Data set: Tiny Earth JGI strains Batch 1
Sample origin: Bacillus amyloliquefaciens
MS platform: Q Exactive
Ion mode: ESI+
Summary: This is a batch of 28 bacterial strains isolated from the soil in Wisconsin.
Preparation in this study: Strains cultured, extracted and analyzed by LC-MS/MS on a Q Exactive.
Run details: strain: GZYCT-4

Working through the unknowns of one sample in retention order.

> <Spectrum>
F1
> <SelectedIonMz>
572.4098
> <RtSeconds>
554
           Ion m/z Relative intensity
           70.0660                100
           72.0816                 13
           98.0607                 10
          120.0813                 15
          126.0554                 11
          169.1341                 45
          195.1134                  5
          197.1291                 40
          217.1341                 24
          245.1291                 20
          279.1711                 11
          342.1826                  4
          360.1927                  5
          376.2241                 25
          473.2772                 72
By mass alone: 169.1341 C9H17N2O+, 126.0554 C6H8NO2+, 120.0813 C8H10N+, 98.0607 C5H8NO+.

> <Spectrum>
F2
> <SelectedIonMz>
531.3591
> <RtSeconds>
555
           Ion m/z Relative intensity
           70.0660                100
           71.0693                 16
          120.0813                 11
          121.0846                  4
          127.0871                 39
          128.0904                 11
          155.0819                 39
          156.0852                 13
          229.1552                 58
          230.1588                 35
By mass alone: 155.0819 C7H11N2O2+, 127.0871 C6H11N2O+, 120.0813 C8H10N+.

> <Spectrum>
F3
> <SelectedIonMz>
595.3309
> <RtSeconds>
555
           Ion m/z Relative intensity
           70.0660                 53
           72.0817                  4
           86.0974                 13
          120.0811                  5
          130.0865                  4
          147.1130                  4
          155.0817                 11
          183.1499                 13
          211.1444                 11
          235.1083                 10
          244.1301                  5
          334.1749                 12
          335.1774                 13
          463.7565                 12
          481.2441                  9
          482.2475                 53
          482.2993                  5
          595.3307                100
C30H45N5NaO6+; most likely C30H45N5O6 as [M+Na]+. No structure assigned. What was isolated is the M+1 isotope of that ion.

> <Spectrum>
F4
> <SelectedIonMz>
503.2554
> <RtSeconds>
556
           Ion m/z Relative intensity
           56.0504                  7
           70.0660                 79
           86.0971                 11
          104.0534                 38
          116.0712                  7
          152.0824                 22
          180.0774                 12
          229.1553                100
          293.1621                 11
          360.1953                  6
By mass alone: 152.0824 C7H10N3O+, 116.0712 C5H10NO2+, 86.0971 C5H12N+.

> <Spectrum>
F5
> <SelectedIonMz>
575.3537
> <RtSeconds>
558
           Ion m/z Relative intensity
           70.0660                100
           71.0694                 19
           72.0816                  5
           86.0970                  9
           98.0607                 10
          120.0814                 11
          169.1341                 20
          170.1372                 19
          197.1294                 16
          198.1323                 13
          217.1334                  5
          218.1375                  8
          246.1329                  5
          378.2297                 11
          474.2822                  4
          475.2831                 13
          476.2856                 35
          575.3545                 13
By mass alone: 169.1341 C9H17N2O+, 120.0814 C8H10N+, 98.0607 C5H8NO+, 86.0970 C5H12N+.

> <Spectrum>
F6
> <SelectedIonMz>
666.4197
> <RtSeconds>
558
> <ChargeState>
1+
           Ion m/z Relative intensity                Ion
           70.0660                100           C4H8N+
           72.0816                  6          C4H10N+
           86.0972                 26          C5H12N+
           87.0561                  7         C3H7N2O+
          115.0872                  5        C5H11N2O+
          183.1498                 31       C10H19N2O+
          211.1445                 35      C11H19N2O2+
          212.1039                 26       C9H14N3O3+
          226.1191                 36      C10H16N3O3+
          242.1506                  5      C11H20N3O3+
          325.1873                 24        C14H29O8+
          342.2401                  9      C17H32N3O4+
          357.2138                 41      C16H29N4O5+
          456.2847                  9
          490.5449                  6
          607.8170                  5
          658.2650                  5
          666.4195                 75 C32H56N7O8+ precursor
Ion formula probably C32H56N7O8+.

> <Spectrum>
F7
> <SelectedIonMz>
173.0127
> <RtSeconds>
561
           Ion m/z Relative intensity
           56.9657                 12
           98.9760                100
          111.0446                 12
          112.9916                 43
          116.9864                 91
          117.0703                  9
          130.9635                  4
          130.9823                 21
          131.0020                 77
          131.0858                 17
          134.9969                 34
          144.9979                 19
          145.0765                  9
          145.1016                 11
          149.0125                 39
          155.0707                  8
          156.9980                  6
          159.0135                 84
Likely calcium adduct ion: CaC5H9O4+.

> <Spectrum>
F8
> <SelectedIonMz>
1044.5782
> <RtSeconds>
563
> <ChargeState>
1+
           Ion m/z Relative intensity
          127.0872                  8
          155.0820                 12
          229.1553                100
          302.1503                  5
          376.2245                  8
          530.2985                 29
By mass alone: 155.0820 C7H11N2O2+, 127.0872 C6H11N2O+.

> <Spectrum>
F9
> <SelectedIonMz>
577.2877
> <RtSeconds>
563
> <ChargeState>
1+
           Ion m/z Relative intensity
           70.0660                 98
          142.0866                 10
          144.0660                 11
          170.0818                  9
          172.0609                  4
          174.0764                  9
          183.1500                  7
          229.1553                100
By mass alone: 170.0818 C8H12NO3+, 144.0660 C6H10NO3+, 142.0866 C7H12NO2+.

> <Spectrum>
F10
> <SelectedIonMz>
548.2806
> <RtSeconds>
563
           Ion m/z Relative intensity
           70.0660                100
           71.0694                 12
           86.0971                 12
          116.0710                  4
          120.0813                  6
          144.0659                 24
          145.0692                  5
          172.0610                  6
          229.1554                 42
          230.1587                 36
By mass alone: 172.0610 C7H10NO4+, 144.0659 C6H10NO3+, 120.0813 C8H10N+, 86.0971 C5H12N+.

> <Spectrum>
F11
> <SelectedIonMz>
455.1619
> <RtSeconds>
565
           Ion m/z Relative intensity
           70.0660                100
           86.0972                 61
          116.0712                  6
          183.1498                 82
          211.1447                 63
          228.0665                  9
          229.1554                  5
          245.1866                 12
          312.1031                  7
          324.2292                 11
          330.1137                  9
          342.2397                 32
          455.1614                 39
By mass alone: 116.0712 C5H10NO2+, 86.0972 C5H12N+. Commonly read as 86.0972 (leucine or isoleucine immonium), though other structures fit.

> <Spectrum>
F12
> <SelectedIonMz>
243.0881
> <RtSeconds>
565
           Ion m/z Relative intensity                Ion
           69.0707                  2
           70.0660                  5
           86.0973                  1
          115.0872                  1
          152.0584                  5       C7H8N2O2+•
          155.0819                  1
          172.0874                 12 C10H10N3+ (loss of C2HNO2)
          187.1232                  2
          198.0667                  2 C11H8N3O+ (loss of CH3NO)
          200.0826                  3 C11H10N3O+ (loss of HNCO)
          215.1183                  3
          216.0773                 12 C11H10N3O2+ (loss of HCN)
          243.0882                100 C12H11N4O2+ precursor
[M+H]+ of C12H10N4O2, probably lumichrome, Cc1cc2nc3[nH]c(=O)[nH]c(=O)c3nc2cc1C.
Candidates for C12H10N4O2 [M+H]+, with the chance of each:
- lumichrome, Cc1cc2nc3[nH]c(=O)[nH]c(=O)c3nc2cc1C 0.84
- other 0.16

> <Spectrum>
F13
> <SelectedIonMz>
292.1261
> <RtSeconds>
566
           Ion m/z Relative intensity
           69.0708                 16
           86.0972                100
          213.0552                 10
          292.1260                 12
By mass alone: 86.0972 C5H12N+. Commonly read as 86.0972 (leucine or isoleucine immonium), though other structures fit.

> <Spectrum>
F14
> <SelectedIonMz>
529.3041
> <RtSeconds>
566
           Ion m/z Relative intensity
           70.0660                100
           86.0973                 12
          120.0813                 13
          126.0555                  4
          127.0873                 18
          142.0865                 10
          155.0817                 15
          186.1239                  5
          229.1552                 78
By mass alone: 155.0817 C7H11N2O2+, 142.0865 C7H12NO2+, 127.0873 C6H11N2O+, 120.0813 C8H10N+, 86.0973 C5H12N+.

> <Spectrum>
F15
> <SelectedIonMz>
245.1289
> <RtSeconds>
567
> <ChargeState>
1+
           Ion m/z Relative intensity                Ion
           70.0660                 72           C4H8N+
           86.0972                 13          C5H12N+
           98.0607                 17          C5H8NO+
          105.0705                 11            C8H9+
          120.0813                 80          C8H10N+
          129.0703                 16           C10H9+
          131.0860                 15          C10H11+
          143.0859                 20          C11H11+
          145.1016                 16          C11H13+
          154.0741                 14      C7H10N2O2+•
          157.1016                 14 C12H13+ (loss of C2H4N2O2)
          159.1173                 12 C12H15+ (loss of C2H2N2O2)
          185.1330                100
          187.1123                 12 C13H15O+ (loss of CH2N2O)
          199.1487                 38
          217.1340                 13 C13H17N2O+ (loss of CO)
          227.1435                 19
          245.1290                 96 C14H17N2O2+ precursor
C14H17N2O2+; most likely C14H16N2O2 as [M+H]+. No structure assigned.
Candidates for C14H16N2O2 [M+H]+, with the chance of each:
- cyclo(L-Phe-D-Pro), O=C1NC(Cc2ccccc2)C(=O)N2CCCC12 0.12
- other 0.88
